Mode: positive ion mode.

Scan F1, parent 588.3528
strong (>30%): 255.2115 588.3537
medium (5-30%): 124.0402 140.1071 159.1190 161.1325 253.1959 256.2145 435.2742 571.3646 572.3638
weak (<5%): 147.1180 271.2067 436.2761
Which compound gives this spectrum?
Low-mass fragments fit 161.1325 C12H17+, 147.1180 C11H15+, 124.0402 C6H6NO2+. No confident formula. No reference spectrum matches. RT = 4.5 min

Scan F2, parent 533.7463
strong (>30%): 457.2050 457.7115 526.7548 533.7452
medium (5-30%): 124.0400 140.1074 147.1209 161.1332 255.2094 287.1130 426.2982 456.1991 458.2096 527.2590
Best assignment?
Low-mass fragments fit 161.1332 C12H17+. No confident formula. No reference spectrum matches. RT = 4.5 min

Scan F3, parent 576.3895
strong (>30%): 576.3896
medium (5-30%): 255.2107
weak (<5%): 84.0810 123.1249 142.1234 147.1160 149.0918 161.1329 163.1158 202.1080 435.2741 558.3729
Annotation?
Tentative composition C33H54NO7+. Likely class: Steroids and steroid derivatives. Confidence 0.61. RT = 4.5 min.
Fragment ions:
m/z 576.3896 precursor
m/z 435.2741 C25H39O6+ (C8H15NO lost)
m/z 255.2107 C19H27+
m/z 202.1080 C9H16NO4+
m/z 161.1329 C12H17+
m/z 142.1234 C8H16NO+
m/z 84.0810 C5H10N+
Candidates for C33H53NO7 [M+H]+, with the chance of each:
3beta-{O-glucopyranosyloxy}-22alphaN-spirosol-5-ene, CC1CCC2(NC1)OC1CC3C4CC=C5CC(OC6OC(CO)C(O)C(O)C6O)CCC5(C)C4CCC3(C)C1C2C, p=0.11
other, p=0.89

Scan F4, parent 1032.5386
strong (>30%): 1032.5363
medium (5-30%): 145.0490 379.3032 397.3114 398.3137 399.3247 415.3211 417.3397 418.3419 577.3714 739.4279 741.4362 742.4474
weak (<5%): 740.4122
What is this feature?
[M+H]+ of C50H81NO21; a weak lead is Dehydrotomatine, CC1CCC2(NC1)OC1CC3C4CC=C5CC(OC6OC(CO)C(OC7OC(CO)C(O)C(OC8OCC(O)C(O)C8O)C7OC7OC(CO)C(O)C(O)C7O)C(O)C6O)CCC5(C)C4CCC3(C)C1C2C or something close to it. Confidence 0.57. RT = 4.5 min.
Fragment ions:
m/z 1032.5363 precursor
m/z 741.4362 C38H63NO13+•
m/z 740.4122 C34H62NO16+
m/z 739.4279 C39H63O13+
m/z 417.3397 C27H45O3+
m/z 415.3211 C27H43O3+
m/z 397.3114 C27H41O2+
m/z 379.3032 C27H39O+

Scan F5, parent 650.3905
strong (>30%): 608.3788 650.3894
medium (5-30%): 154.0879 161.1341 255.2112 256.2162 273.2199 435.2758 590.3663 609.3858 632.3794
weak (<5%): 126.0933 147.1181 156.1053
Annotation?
Tentative composition C35H56NO10+. Confidence 0.74. RT = 4.5 min.
Fragment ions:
m/z 650.3894 precursor
m/z 632.3794 C35H54NO9+ (H2O lost)
m/z 609.3858 C33H55NO9+•
m/z 608.3788 C33H54NO9+ (C2H2O lost)
m/z 435.2758 C25H39O6+
m/z 255.2112 C19H27+
m/z 161.1341 C12H17+
m/z 154.0879 C8H12NO2+
m/z 147.1181 C11H15+

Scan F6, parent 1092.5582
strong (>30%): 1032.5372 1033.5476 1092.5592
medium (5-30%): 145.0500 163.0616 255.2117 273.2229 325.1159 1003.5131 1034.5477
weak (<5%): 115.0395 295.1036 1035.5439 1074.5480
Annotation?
Tentative composition C52H86NO23+. Confidence 0.53. RT = 4.5 min.
Fragment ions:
m/z 1092.5592 precursor
m/z 1074.5480 C52H84NO22+ (H2O lost)
m/z 1035.5439 C50H83O22+ (C2H3NO lost)
m/z 1033.5476 C50H83NO21+•
m/z 1032.5372 C50H82NO21+ (C2H4O2 lost)
m/z 1003.5131 C49H79O21+ (C3H7NO2 lost)
m/z 325.1159 C12H21O10+
m/z 295.1036 C11H19O9+
m/z 273.2229 C19H29O+
m/z 255.2117 C19H27+
m/z 163.0616 C6H11O5+
m/z 145.0500 C6H9O4+
m/z 115.0395 C5H7O3+
Candidates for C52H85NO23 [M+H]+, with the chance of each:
CC(=O)OC1CC(C)CNC12OC1CC3C4CCC5CC(OC6OC(CO)C(OC7OC(CO)C(O)C(OC8OCC(O)C(O)C8O)C7OC7OC(CO)C(O)C(O)C7O)C(O)C6O)CCC5(C)C4CCC3(C)C1C2C, p=0.40
other, p=0.60

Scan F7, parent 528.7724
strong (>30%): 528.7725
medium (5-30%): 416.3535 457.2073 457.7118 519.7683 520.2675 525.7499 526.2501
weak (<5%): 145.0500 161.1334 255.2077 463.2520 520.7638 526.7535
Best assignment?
Low-mass fragments fit 161.1334 C12H17+. No confident formula. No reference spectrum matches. RT = 4.5 min

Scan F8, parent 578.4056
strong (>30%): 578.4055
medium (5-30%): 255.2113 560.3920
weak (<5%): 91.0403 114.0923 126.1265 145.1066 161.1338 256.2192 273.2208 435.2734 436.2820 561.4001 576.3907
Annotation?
[M+H]+ of C33H55NO7; probably CC1CCC2(NC1)OC1CC3C4CCC5CC(OC6OC(CO)C(O)C(O)C6O)CCC5(C)C4CCC3(C)C1C2C or a near isomer. Likely class: Steroids and steroid derivatives. Confidence 0.71. RT = 4.5 min.
Fragment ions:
m/z 578.4055 precursor
m/z 436.2820 C25H40O6+•
m/z 435.2734 C25H39O6+ (C8H17NO lost)
m/z 273.2208 C19H29O+
m/z 256.2192 C19H28+•
m/z 255.2113 C19H27+
m/z 161.1338 C12H17+
m/z 114.0923 C6H12NO+
m/z 91.0403 C3H7O3+
Candidates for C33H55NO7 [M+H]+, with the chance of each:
CC1CCC2(NC1)OC1CC3C4CCC5CC(OC6OC(CO)C(O)C(O)C6O)CCC5(C)C4CCC3(C)C1C2C, p=0.71
other, p=0.29

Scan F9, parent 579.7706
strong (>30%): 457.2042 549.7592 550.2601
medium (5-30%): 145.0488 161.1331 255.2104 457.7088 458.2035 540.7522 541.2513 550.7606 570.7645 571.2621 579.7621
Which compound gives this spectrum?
Precursor loses CH2O to 549.7592. Low-mass fragments fit 161.1331 C12H17+. No confident formula. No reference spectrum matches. RT = 4.6 min

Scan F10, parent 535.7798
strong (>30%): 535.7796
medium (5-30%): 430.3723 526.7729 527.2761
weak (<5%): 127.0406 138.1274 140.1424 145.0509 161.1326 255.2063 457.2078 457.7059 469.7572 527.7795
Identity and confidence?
Low-mass fragments fit 161.1326 C12H17+. No confident formula. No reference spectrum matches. RT = 4.7 min

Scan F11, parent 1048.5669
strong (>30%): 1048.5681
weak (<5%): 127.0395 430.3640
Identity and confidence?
Tentative composition C51H86NO21+. This scan alone may not settle the call. Confidence 0.76. RT = 4.7 min.
Fragment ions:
m/z 1048.5681 precursor
m/z 430.3640 C32H46+•
m/z 127.0395 C6H7O3+

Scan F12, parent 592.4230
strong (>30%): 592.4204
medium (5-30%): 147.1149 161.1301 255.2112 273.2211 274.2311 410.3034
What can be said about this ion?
Tentative composition C34H58NO7+. This scan alone may not settle the call. Confidence 0.90. RT = 4.8 min.
Fragment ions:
m/z 592.4204 precursor
m/z 410.3034 C24H42O5+•
m/z 274.2311 C19H30O+•
m/z 273.2211 C19H29O+
m/z 255.2112 C19H27+

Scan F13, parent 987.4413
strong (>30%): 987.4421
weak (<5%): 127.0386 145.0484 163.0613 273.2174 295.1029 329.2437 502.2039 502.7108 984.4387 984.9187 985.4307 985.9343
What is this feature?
Ion formula C45H72NaO22+; adduct and structure open. Another ion of the same compound would help confirm this. RT = 5.0 min

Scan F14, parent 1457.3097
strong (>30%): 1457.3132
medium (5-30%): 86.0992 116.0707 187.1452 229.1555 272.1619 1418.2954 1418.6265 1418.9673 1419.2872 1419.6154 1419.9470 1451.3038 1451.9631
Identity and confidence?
Low-mass fragments fit 116.0707 C5H10NO2+. No confident formula. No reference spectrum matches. RT = 5.3 min

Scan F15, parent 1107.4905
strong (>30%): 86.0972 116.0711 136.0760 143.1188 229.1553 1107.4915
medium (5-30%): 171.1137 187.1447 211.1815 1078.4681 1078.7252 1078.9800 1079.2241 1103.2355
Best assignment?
Low-mass fragments fit 143.1188 C7H15N2O+, 116.0711 C5H10NO2+, 86.0972 C5H12N+. No confident formula. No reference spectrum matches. RT = 5.3 min

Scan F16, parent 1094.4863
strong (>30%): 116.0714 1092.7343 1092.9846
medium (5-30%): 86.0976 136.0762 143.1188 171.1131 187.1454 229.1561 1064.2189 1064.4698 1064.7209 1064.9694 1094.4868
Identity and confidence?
Low-mass fragments fit 143.1188 C7H15N2O+, 116.0714 C5H10NO2+, 86.0976 C5H12N+. No confident formula. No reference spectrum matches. RT = 5.3 min

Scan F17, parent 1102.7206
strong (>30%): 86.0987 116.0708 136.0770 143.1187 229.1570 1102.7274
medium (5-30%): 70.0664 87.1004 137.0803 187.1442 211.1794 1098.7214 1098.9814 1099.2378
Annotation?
Low-mass fragments fit 136.0770 C8H10NO+, 116.0708 C5H10NO2+, 70.0664 C4H8N+. No confident formula. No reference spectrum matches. RT = 5.3 min

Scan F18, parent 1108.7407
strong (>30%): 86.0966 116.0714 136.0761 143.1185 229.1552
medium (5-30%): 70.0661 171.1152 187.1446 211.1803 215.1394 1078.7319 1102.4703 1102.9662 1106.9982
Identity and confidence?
Precursor loses CH2O to 1078.7319. Low-mass fragments fit 116.0714 C5H10NO2+, 86.0966 C5H12N+, 70.0661 C4H8N+. No confident formula. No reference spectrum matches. RT = 5.3 min

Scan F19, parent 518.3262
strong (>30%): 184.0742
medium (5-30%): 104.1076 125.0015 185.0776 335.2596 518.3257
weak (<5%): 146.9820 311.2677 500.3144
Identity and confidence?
Likely formula C26H48NO7P ([M+H]+, ion C26H49NO7P+). Likely class: Glycerophospholipids. Confidence 0.87. RT = 6.5 min.
Fragment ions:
m/z 518.3257 precursor
m/z 500.3144 C26H47NO6P+ (H2O lost)
m/z 335.2596 C21H35O3+ (C5H14NO4P lost)
m/z 184.0742 C5H15NO4P+
m/z 104.1076 C5H14NO+

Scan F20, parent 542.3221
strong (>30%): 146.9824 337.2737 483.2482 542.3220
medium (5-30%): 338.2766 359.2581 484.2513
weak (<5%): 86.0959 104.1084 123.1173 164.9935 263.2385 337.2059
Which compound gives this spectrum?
Likely formula C26H50NO7P ([M+Na]+, ion C26H50NNaO7P+). Likely class: Glycerophospholipids. Confidence 1.00. RT = 6.7 min.
Fragment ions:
m/z 542.3220 precursor
m/z 483.2482 C23H41NaO7P+ (C3H9N lost)
m/z 146.9824 C2H5NaO4P+

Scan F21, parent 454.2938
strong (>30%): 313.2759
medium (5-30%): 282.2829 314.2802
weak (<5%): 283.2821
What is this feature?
Ion formula C21H45NO7P+; adduct and structure open. Likely class: Glycerophospholipids. This scan alone may not settle the call. Confidence 0.98. RT = 7.0 min.
Fragment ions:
m/z 313.2759 C19H37O3+ (C2H8NO4P lost)

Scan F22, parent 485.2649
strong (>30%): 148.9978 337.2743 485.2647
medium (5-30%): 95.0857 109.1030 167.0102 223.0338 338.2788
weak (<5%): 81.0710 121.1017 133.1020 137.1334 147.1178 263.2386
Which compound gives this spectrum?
[M+Na]+ of C23H43O7P; a weak lead is CCCCCC=CCC=CCCCCCCCC(=O)OCC(O)COP(=O)(O)OCC or something close to it. Likely class: Glycerophospholipids. Confidence 0.52. RT = 7.4 min.
Fragment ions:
m/z 485.2647 precursor
m/z 223.0338 C5H13NaO6P+
m/z 148.9978 C2H7NaO4P+
m/z 95.0857 C7H11+
m/z 81.0710 C6H9+
Candidates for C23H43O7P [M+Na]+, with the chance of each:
CCCCCC=CCC=CCCCCCCCC(=O)OCC(O)COP(=O)(O)OCC, p=0.35
CCCCCC=CCC=CCCCCCCCC(=O)OCC(O)COP(=O)(OC)OC (in silico), p=0.07
other, p=0.58

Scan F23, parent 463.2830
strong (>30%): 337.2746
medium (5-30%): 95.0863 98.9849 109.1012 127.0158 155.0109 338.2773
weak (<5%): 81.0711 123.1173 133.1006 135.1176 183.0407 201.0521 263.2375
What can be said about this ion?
[M+H]+ of C23H43O7P; a weak lead is CCCCCC=CCC=CCCCCCCCC(=O)OCC(O)COP(=O)(O)OCC or something close to it. Likely class: Glycerophospholipids. Confidence 0.53. RT = 7.4 min.
Fragment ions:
m/z 337.2746 C21H37O3+ (C2H7O4P lost)
m/z 201.0521 C5H14O6P+
m/z 155.0109 C3H8O5P+
m/z 127.0158 C2H8O4P+
m/z 123.1173 C9H15+
m/z 109.1012 C8H13+
m/z 98.9849 H4O4P+
m/z 95.0863 C7H11+
Candidates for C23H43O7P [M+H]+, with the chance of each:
CCCCCC=CCC=CCCCCCCCC(=O)OCC(O)COP(=O)(O)OCC, p=0.41
CCCCCC=CCC=CCCCCCCCC(=O)OC(CO)COP(=O)(O)OCC (in silico), p=0.05
other, p=0.54

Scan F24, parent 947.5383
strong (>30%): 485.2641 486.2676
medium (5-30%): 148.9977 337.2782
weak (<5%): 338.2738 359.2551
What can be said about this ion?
Tentative composition C46H86NaO14P2+. Confidence 0.85. RT = 7.4 min.
Fragment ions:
m/z 148.9977 C2H7NaO4P+

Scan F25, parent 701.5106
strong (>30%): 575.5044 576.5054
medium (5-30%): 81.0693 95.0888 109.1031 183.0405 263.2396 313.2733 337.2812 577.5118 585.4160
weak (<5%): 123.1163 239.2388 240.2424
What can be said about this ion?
[M+H]+ of C39H73O8P; a weak lead is 1-palmitoyl-2-linoleoyl-glycero-3-phosphoethanol, CCCCCC=CCC=CCCCCCCCC(=O)OC(COC(=O)CCCCCCCCCCCCCCC)COP(=O)(O)OCC or something close to it. Likely class: Glycerophospholipids. Confidence 0.55. RT = 9.4 min.
Fragment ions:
m/z 575.5044 C37H67O4+ (C2H7O4P lost)
m/z 313.2733 C19H37O3+
m/z 263.2396 C18H31O+
m/z 239.2388 C16H31O+
m/z 81.0693 C6H9+
Candidates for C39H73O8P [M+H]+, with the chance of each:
1-palmitoyl-2-linoleoyl-glycero-3-phosphoethanol, CCCCCC=CCC=CCCCCCCCC(=O)OC(COC(=O)CCCCCCCCCCCCCCC)COP(=O)(O)OCC, p=0.55
CCCCCC=CCC=CCCCCCCCC(=O)OCC(COP(=O)(O)OCC)OC(=O)CCCCCCCCCCCCCCC, p=0.13
CCCCCC=CCC=CCCCCCCCC(=O)OC(COC(=O)C(C)CCCCCCCCCCCCC)COP(=O)(O)OCC, p=0.03
other, p=0.29

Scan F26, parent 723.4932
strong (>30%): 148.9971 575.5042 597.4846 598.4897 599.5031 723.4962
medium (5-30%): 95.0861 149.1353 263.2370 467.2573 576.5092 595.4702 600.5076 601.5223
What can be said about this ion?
[M+Na]+ of C39H73O8P; a weak lead is CCCCCC=CCC=CCCCCCCCC(=O)OCC(COP(=O)(O)OCC)OC(=O)CCCCCCCCCCCCCCC or something close to it. Likely class: Glycerophospholipids. Confidence 0.53. RT = 9.5 min.
Fragment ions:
m/z 601.5223 C37H70NaO4+ (C2H3O4P lost)
m/z 599.5031 C37H68NaO4+ (C2H5O4P lost)
m/z 467.2573 C23H41NaO6P+
m/z 148.9971 C2H7NaO4P+
m/z 95.0861 C7H11+
Candidates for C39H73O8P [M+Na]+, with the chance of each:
1-palmitoyl-2-linoleoyl-glycero-3-phosphoethanol, CCCCCC=CCC=CCCCCCCCC(=O)OC(COC(=O)CCCCCCCCCCCCCCC)COP(=O)(O)OCC, p=0.30
CCCCCC=CCC=CCCCCCCCC(=O)OCC(COP(=O)(O)OCC)OC(=O)CCCCCCCCCCCCCCC, p=0.20
CCCCCC=CCC=CCCCCCCCC(=O)OC(COC(=O)C(C)CCCCCCCCCCCCC)COP(=O)(O)OCC, p=0.04
other, p=0.46

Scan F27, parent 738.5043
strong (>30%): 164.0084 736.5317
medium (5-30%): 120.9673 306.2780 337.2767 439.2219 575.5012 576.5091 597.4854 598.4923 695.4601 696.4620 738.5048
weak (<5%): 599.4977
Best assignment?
Tentative composition C39H74NNaO8P+. RT = 9.8 min

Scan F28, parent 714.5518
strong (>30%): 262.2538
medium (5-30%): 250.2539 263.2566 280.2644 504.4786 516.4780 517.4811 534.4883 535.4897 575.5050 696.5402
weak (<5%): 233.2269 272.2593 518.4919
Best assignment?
Tentatively the lipid HexCer 34:2;O3 (C40H75NO9, [M+H]+). Confidence 0.53. RT = 9.9 min.
Fragment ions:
m/z 696.5402 C40H74NO8+ (H2O lost)
m/z 575.5050 C37H67O4+ (C3H9NO5 lost)
m/z 534.4883 C34H64NO3+ (C6H12O6 lost)
m/z 516.4780 C34H62NO2+ (C6H14O7 lost)
m/z 504.4786 C33H62NO2+
m/z 280.2644 C18H34NO+
m/z 272.2593 C16H34NO2+
m/z 262.2538 C18H32N+
m/z 250.2539 C17H32N+
m/z 233.2269 C17H29+

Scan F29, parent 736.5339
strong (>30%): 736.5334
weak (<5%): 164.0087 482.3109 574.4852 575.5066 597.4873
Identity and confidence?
Probably HexCer 34:2;O3, C40H75NO9, as [M+Na]+. Confidence 0.79. RT = 9.9 min.
Fragment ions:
m/z 736.5334 precursor
m/z 164.0087 C6H5NaO4+•

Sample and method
Source given for the study: food metagenome
MS platform: maXis
Study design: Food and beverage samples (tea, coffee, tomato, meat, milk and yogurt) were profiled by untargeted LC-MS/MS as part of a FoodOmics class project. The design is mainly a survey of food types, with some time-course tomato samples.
Sample: method: C18 reversed-phase UHPLC, maXis Impact, positive mode; time: Day 5; extract: ethanol; material: tomato
Title: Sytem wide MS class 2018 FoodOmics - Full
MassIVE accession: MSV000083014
